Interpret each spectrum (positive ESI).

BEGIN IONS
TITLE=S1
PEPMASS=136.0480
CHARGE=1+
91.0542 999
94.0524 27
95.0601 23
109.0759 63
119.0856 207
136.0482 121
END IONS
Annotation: No confident match or formula. It comes off at 594 s.

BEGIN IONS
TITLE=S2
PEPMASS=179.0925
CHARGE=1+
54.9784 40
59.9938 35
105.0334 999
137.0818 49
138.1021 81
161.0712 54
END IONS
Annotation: Tentative composition C8H11N4O+. (p = 0.82). It comes off at 584 s.

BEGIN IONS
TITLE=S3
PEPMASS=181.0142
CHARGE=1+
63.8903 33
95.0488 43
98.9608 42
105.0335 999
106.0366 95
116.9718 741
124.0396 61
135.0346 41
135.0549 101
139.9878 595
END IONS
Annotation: Reads as inorganic or metal-containing ion. (p = 0.80). It comes off at 598 s.

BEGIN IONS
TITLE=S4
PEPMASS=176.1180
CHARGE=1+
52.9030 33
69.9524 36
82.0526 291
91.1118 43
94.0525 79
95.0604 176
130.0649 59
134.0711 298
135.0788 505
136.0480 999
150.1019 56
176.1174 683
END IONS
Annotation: Neutral losses: C3H6 to 134.0711. Assigned ions: 134.0711 C7H8N3+, 130.0649 C9H8N+, 95.0604 C5H7N2+. Tentative composition C10H14N3+. (p = 0.83). It comes off at 583 s.

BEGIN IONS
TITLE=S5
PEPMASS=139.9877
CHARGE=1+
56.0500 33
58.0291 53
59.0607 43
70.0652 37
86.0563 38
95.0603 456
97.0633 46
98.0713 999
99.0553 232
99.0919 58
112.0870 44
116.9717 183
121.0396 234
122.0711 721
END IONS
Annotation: Unassigned. It comes off at 606 s.

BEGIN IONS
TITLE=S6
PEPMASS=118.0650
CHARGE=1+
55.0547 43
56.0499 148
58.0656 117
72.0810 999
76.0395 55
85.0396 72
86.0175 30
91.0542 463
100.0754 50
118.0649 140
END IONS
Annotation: Neutral losses: HCN to 91.0542. Composition C8H8N+; not identified further. It comes off at 631 s.

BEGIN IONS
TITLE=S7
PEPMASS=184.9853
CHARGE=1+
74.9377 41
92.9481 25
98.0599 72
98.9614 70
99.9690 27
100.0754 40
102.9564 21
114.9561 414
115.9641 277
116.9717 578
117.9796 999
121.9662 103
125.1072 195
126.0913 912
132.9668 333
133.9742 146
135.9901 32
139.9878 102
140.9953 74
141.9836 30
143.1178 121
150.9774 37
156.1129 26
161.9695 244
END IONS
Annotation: Reads as inorganic or metal-containing ion. (p = 0.80). It comes off at 579 s.

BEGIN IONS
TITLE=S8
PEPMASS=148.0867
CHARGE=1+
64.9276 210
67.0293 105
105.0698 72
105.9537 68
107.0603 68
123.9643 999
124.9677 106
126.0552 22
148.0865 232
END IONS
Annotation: Peaks explained: 107.0603 C6H7N2+, 67.0293 C3H3N2+. Tentative composition C8H10N3+. Some main peaks are unassigned, so the spectrum may be mixed. It comes off at 624 s.

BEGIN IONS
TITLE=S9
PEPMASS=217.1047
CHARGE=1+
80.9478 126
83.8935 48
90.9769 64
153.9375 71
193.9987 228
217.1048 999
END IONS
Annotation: Reads as inorganic or metal-containing ion. This scan alone may not settle the call. (p = 0.78). It comes off at 584 s.

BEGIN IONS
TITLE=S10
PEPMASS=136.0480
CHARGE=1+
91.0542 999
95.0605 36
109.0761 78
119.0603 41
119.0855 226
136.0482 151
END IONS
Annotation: Composition C4H7N3NaO+; not identified further. Another ion of the same compound would help confirm this. Some main peaks are unassigned, so the spectrum may be mixed. It comes off at 624 s.

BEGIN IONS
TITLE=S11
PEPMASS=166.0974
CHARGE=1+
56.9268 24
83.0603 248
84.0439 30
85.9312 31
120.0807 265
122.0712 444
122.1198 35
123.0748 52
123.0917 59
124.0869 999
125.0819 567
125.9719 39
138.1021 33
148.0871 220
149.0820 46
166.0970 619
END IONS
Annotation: Neutral losses: H2O to 148.0871, C2H2O to 124.0869. Peaks explained: 148.0871 C8H10N3+, 124.0869 C6H10N3+, 123.0917 C7H11N2+, 122.0712 C6H8N3+, 83.0603 C4H7N2+. Likely formula C8H11N3O ([M+H]+, ion C8H12N3O+). (p = 0.86). It comes off at 597 s.
Candidates for C8H11N3O [M+H]+, with the chance of each: N-[(2-methylpyrimidin-4-yl)methyl]acetamide, CC(=O)NCc1ccnc(C)n1 0.05; CC(=O)Cc1cnc(C)nc1N (in silico) 0.05; Cc1ncc(CCC=O)c(N)n1 (in silico) 0.03; none of these 0.87

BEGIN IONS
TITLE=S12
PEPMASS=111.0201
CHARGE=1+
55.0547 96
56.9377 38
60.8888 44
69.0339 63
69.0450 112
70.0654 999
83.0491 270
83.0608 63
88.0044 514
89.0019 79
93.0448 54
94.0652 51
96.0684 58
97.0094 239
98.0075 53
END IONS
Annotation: No annotation. It comes off at 618 s.

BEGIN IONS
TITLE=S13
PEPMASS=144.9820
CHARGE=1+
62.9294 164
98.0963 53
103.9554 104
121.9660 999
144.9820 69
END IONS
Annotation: Reads as inorganic or metal-containing ion. (p = 0.80). It comes off at 595 s.

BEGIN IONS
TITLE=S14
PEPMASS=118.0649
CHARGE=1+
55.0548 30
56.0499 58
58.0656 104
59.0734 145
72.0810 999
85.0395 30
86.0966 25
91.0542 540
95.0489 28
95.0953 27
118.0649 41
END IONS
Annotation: Neutral losses: HCN to 91.0542. Composition C8H8N+; not identified further. It comes off at 600 s.

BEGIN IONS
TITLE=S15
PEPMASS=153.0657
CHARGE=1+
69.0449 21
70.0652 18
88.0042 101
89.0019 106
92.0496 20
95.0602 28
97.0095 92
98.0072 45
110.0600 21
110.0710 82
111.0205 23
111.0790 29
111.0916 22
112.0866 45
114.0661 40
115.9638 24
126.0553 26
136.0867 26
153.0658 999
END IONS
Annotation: Neutral losses: HCN to 126.0553, HNCO to 110.0600. Main product ions: 126.0553 C6H8NO2+, 95.0602 C5H7N2+. Likely formula C7H8N2O2 ([M+H]+, ion C7H9N2O2+). It comes off at 594 s.

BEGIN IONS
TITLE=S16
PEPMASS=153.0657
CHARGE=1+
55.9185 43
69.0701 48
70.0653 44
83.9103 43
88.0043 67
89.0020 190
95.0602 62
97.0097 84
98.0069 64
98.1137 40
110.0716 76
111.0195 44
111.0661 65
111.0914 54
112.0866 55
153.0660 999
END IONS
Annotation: Neutral losses: C3H6 to 111.0195. Composition C7H9N2O2+; not identified further. This scan alone may not settle the call. It comes off at 625 s.

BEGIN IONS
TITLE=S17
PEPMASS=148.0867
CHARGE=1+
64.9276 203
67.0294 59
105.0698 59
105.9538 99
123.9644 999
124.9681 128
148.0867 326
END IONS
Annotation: Tentative composition C8H10N3+. Some main peaks are unassigned, so the spectrum may be mixed. It comes off at 590 s.

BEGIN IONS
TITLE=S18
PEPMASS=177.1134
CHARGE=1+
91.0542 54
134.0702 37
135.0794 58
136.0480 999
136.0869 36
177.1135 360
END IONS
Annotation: Tentative composition C9H13N4+. Another ion of the same compound would help confirm this. Some main peaks are unassigned, so the spectrum may be mixed. It comes off at 581 s.

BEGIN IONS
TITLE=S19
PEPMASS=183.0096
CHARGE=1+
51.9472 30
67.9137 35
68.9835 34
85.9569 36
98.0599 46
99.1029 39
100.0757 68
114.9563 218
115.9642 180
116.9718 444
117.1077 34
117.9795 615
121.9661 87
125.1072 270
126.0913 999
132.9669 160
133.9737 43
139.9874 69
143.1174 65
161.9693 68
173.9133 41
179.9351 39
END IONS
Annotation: Reads as inorganic or metal-containing ion. (p = 0.80). It comes off at 630 s.

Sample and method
Source: Homo sapiens
MS platform: Q Exactive
Method: C18 RP-UHPLC, positive mode, Q Exactive
Material: urine
Clinical group: no diabetes, overweight
Dataset: IIN - Seed Urine Data
